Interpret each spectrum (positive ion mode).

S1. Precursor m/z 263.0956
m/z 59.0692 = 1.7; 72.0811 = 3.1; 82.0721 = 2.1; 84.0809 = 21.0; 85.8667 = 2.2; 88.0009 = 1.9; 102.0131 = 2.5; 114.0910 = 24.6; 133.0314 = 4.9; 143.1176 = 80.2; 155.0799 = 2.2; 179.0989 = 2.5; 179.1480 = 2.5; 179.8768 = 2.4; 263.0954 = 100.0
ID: Ranked ion formulas (unconfirmed): C12H15N4OS+, score 0.93. Assuming C12H15N4OS+: fragment formulas: 114.0910 C6H12NO+, 84.0809 C5H10N+. RT 311 s.

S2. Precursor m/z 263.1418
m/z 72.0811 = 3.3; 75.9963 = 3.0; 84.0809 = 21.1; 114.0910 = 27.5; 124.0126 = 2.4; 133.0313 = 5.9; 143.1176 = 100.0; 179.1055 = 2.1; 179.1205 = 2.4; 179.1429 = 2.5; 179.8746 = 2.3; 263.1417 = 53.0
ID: Ranked ion formulas (unconfirmed): C11H23N2O3S+, score 0.79. The first would be C11H22N2O3S as [M+H]+. Assuming C11H23N2O3S+: main product ions: 143.1176 C7H15N2O+, 133.0313 C5H9O2S+, 114.0910 C6H12NO+, 84.0809 C5H10N+. RT 312 s.

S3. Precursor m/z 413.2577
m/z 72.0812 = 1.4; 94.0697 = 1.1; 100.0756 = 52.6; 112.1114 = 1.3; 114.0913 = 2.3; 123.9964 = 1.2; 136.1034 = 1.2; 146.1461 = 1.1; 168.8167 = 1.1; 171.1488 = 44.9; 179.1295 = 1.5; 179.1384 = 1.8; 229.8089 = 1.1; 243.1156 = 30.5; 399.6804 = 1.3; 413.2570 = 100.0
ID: Ranked ion formulas (unconfirmed): C28H33N2O+, score 0.87. The first would be C28H32N2O as [M+H]+. Assuming C28H33N2O+: fragments: 243.1156 C19H15+, 171.1488 C9H19N2O+, 114.0913 C6H12NO+, 100.0756 C5H10NO+. RT 315 s.

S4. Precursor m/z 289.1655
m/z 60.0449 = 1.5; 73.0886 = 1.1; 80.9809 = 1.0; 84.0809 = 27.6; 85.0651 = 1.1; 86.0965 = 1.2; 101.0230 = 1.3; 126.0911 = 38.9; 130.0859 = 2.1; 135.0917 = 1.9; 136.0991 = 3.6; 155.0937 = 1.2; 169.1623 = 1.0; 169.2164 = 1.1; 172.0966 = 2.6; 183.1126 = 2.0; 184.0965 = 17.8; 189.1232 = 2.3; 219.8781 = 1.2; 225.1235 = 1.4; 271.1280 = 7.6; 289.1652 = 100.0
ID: Fragments with one fitting formula: 130.0859 C6H12NO2+, 126.0911 C7H12NO+, 84.0809 C5H10N+. Often a marker: 84.0809 (lysine or pipecolate immonium); isomers are possible. RT 316 s.

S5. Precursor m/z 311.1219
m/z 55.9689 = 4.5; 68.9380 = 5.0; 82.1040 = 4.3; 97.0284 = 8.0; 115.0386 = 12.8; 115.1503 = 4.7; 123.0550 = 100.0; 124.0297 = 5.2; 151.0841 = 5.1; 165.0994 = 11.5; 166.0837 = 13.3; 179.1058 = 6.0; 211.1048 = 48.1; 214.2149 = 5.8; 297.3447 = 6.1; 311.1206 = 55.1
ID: Fragments with one fitting formula: 123.0550 C6H7N2O+, 115.0386 C5H7O3+, 97.0284 C5H5O2+. RT 316 s.

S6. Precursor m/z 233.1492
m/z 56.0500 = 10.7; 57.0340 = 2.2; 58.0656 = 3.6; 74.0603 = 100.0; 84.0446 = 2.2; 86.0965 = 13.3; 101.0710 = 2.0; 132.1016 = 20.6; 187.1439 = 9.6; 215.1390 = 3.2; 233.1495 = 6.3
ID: C10H21N2O4+; most likely C10H20N2O4 as [M+H]+. No structure assigned. Class: Carboxylic acids and derivatives. (p = 0.99). RT 316 s.
Structure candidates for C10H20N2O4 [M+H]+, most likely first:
  Threonylleucine, CC(C)CC(NC(=O)C(N)C(C)O)C(=O)O: 0.30
  Thr-Ile, CCC(C)C(NC(=O)C(N)C(C)O)C(=O)O: 0.10
  none of these: 0.60
Annotated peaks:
  m/z 56.0500 C3H6N+
  m/z 74.0603 C3H8NO+
  m/z 86.0965 C5H12N+
  m/z 132.1016 C6H14NO2+
  m/z 187.1439 C9H19N2O2+ (loss of CH2O2)
  m/z 233.1495 C10H21N2O4+ (precursor)

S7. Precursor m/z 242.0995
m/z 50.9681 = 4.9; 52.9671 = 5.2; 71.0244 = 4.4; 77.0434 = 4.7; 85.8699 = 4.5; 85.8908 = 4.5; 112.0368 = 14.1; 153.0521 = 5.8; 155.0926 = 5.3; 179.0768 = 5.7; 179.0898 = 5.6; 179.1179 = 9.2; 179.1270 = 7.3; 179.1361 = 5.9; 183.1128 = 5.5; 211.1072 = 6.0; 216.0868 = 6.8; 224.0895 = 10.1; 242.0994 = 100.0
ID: [M+Na]+ of C9H17NO5; a weak lead is pantothenic acid, CC(C)(CO)C(O)C(=O)NCCC(=O)O or something close to it. RT 316 s.

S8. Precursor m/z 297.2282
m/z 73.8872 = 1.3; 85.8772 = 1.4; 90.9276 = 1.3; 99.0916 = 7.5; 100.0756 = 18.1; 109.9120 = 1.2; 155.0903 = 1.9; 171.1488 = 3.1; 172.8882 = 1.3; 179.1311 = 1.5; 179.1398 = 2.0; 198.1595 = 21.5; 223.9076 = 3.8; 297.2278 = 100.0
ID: Ranked ion formulas (unconfirmed): C15H29N4O2+, score 0.20. Fragments with one fitting formula: 171.1488 C9H19N2O+, 100.0756 C5H10NO+, 99.0916 C5H11N2+. RT 317 s.

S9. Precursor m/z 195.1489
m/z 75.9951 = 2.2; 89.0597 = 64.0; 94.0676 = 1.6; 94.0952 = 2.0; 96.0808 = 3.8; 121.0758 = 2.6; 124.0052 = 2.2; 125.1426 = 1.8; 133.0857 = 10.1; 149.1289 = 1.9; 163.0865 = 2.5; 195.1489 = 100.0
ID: Fragments with one fitting formula: 96.0808 C6H10N+. RT 318 s.

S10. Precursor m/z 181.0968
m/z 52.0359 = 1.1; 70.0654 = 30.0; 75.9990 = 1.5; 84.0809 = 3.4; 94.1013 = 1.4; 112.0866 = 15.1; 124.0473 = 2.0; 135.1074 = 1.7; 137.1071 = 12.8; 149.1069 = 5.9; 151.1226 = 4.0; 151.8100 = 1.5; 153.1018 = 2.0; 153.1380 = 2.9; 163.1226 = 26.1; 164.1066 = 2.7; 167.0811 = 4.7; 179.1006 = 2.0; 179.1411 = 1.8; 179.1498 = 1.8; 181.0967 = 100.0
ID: Best ion formula, uncertain: C9H13N2O2+. RT 319 s.

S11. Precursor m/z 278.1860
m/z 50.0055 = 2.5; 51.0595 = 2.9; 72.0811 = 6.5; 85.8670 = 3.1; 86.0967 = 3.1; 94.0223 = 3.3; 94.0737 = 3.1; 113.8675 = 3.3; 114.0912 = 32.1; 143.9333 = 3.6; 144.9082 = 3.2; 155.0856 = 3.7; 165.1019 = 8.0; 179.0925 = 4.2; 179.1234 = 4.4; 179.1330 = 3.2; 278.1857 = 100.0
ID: Ranked ion formulas (unconfirmed): C15H24N3O2+, score 0.14. Fragments with one fitting formula: 165.1019 C9H13N2O+, 114.0912 C6H12NO+, 86.0967 C5H12N+, 72.0811 C4H10N+. RT 320 s.

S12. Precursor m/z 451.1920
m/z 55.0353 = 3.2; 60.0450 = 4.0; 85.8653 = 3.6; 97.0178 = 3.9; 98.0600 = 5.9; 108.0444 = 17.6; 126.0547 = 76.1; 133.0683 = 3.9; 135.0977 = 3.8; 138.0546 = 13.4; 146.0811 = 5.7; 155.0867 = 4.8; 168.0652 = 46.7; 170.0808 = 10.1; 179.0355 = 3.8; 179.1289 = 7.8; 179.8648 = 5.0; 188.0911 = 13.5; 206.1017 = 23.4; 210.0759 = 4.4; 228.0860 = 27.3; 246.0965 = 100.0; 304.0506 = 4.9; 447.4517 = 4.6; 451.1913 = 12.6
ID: Fragments with one fitting formula: 170.0808 C8H12NO3+, 168.0652 C8H10NO3+, 146.0811 C6H12NO3+, 138.0546 C7H8NO2+, 126.0547 C6H8NO2+, 108.0444 C6H6NO+, 98.0600 C5H8NO+. RT 320 s.

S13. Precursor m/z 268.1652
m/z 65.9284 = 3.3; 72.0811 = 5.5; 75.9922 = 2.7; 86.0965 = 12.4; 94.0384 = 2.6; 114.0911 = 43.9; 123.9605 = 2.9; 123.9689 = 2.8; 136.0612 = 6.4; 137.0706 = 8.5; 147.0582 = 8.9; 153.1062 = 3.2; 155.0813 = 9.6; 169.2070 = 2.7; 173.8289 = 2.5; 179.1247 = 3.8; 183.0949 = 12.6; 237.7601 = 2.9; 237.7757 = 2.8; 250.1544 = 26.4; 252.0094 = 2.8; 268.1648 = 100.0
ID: Ranked ion formulas (unconfirmed): C13H22N3O3+, score 0.87. The first would be C13H21N3O3 as [M+H]+. Assuming C13H22N3O3+: main product ions: 250.1544 C13H20N3O2+, 155.0813 C7H11N2O2+, 137.0706 C7H9N2O+, 114.0911 C6H12NO+, 86.0965 C5H12N+, 72.0811 C4H10N+. Losses from the precursor: H2O to 250.1544. RT 321 s.

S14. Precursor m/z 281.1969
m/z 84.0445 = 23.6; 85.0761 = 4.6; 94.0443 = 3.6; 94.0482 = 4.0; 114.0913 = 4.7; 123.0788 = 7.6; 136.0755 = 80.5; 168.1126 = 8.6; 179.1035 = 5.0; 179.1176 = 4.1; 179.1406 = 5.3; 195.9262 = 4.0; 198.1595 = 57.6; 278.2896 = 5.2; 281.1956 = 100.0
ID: Ranked ion formulas (unconfirmed): C14H25N4O2+, score 0.39. Fragments with one fitting formula: 168.1126 C8H14N3O+, 136.0755 C8H10NO+, 114.0913 C6H12NO+, 85.0761 C4H9N2+, 84.0445 C4H6NO+. Often a marker: 136.0755 (tyrosine immonium), 84.0445 (glutamate or glutamine fragment); isomers are possible. RT 322 s.

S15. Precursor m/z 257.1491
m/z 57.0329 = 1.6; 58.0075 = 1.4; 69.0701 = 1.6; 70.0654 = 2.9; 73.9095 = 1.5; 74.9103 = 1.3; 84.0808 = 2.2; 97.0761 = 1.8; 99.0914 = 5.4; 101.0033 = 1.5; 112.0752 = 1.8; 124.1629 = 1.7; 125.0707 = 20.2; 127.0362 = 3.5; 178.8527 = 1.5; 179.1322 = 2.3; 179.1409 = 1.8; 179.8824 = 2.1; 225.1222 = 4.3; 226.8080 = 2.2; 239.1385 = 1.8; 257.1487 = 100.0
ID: Best ion formula, uncertain: C12H21N2O4+. (p = 0.79). RT 323 s.
Annotated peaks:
  m/z 57.0329 C3H5O+
  m/z 69.0701 C5H9+
  m/z 70.0654 C4H8N+
  m/z 84.0808 C5H10N+
  m/z 97.0761 C5H9N2+
  m/z 99.0914 C5H11N2+
  m/z 112.0752 C6H10NO+
  m/z 125.0707 C6H9N2O+
  m/z 225.1222 C11H17N2O3+ (loss of CH4O)
  m/z 239.1385 C12H19N2O3+ (loss of H2O)
  m/z 257.1487 C12H21N2O4+ (precursor)

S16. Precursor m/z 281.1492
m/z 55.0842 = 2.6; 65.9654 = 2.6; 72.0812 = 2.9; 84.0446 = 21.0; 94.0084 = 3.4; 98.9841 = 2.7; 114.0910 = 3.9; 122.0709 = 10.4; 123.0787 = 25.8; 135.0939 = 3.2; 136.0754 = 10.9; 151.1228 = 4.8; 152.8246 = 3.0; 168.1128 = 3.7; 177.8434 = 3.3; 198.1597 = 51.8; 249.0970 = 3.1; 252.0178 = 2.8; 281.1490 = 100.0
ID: Ion formula C14H21N2O4+; adduct and structure open. This scan alone may not settle the call. RT 323 s.

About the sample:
Sample metadata: run type: pooled QC; method: positive ionization, MS/MS, C18 HPLC-HRMS
Dataset: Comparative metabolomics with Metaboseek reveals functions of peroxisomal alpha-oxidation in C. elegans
